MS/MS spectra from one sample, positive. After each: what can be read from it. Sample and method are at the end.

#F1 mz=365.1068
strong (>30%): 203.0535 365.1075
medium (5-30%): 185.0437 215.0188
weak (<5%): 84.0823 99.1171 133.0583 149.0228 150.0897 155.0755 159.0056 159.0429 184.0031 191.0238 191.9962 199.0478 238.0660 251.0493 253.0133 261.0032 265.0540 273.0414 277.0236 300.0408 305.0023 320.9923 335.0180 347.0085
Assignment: Best ion formula, uncertain: C12H22NaO11+. This scan alone may not settle the call. Confidence 0.85. RT 21 s.
Peak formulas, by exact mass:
99.1171: C7H15+
149.0228: C8H5O3+
159.0429: C10H7O2+
185.0437: C8H9O5+
365.1075: precursor

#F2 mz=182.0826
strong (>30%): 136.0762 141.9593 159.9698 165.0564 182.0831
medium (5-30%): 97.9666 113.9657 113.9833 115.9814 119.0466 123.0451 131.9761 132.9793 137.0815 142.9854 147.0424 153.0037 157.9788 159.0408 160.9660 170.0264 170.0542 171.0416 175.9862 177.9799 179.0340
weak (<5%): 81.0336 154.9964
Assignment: Mass differences fit NH3 to 165.0564, CH2O2 to 136.0762. No confident formula. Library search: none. RT 28 s.

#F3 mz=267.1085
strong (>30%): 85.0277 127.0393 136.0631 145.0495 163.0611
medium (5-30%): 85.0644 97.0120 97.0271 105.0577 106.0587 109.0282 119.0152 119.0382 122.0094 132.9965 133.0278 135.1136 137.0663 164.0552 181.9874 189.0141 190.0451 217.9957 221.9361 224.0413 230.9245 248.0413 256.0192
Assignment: Best ion formula, uncertain: C10H19O8+. Confidence 0.57. RT 25 s.
Peak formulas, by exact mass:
85.0277: C4H5O2+
85.0644: C5H9O+
97.0120: CH5O5+
97.0271: C5H5O2+
109.0282: C6H5O2+
127.0393: C6H7O3+
133.0278: C8H5O2+
145.0495: C6H9O4+
163.0611: C6H11O5+

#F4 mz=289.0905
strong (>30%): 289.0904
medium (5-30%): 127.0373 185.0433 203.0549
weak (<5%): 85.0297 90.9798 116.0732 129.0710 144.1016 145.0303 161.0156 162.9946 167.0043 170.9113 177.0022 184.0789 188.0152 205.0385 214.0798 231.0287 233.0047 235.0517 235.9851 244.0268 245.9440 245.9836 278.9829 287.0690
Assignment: Ion formula C12H17O8+; adduct and structure open. This scan alone may not settle the call. Confidence 0.96. RT 25 s.
Peak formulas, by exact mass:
85.0297: C4H5O2+
129.0710: C10H9+
177.0022: C5H5O7+
185.0433: C8H9O5+
203.0549: C8H11O6+ loss of C4H6O2
289.0904: precursor

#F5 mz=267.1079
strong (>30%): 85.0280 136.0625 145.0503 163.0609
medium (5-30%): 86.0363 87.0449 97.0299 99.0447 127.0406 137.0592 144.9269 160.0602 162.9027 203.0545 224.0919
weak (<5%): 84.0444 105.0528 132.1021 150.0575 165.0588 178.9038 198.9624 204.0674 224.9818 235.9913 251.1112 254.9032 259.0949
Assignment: Best ion formula, uncertain: C10H19O8+. Confidence 0.57. RT 24 s.
Peak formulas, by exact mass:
85.0280: C4H5O2+
87.0449: C4H7O2+
99.0447: C5H7O2+
137.0592: C8H9O2+
145.0503: C6H9O4+
163.0609: C6H11O5+
203.0545: C8H11O6+ loss of C2H8O2

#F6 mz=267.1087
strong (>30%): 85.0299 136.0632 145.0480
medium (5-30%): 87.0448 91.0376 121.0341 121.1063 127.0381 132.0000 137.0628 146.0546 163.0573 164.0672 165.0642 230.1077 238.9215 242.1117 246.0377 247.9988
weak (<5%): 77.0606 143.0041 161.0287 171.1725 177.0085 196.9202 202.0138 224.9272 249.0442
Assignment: Best ion formula, uncertain: C10H19O8+. This scan alone may not settle the call. RT 26 s.

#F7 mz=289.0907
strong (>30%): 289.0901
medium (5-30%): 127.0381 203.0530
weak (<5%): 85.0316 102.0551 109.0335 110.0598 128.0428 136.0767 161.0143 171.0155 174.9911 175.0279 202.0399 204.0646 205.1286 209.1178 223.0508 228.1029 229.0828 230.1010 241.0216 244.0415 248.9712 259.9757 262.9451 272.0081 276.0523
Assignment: Ion formula C12H17O8+; adduct and structure open. This scan alone may not settle the call. Confidence 0.90. RT 27 s.
Peak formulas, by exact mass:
127.0381: C6H7O3+
203.0530: C8H11O6+ loss of C4H6O2
289.0901: precursor

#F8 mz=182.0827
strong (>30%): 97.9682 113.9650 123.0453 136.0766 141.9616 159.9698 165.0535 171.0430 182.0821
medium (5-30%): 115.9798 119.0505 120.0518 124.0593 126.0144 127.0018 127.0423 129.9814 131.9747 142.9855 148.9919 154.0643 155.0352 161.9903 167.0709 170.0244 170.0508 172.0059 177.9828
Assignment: Likely Tyrosine, NC(Cc1ccc(O)cc1)C(=O)O (C9H11NO3, [M+H]+). Some main peaks are unassigned, so the spectrum may be mixed. RT 27 s.

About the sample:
Source: Citrus sinensis
MS platform: maXis 4G
Preparation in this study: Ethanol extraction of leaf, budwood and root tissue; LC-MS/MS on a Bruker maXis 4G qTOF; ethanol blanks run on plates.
Sample: setting: orchard grove; strain: Hamlin scion; genotype: rootstock Swingle; extract: ethanol; disease rating: 1; material: Leaf; health: Survivor
Title: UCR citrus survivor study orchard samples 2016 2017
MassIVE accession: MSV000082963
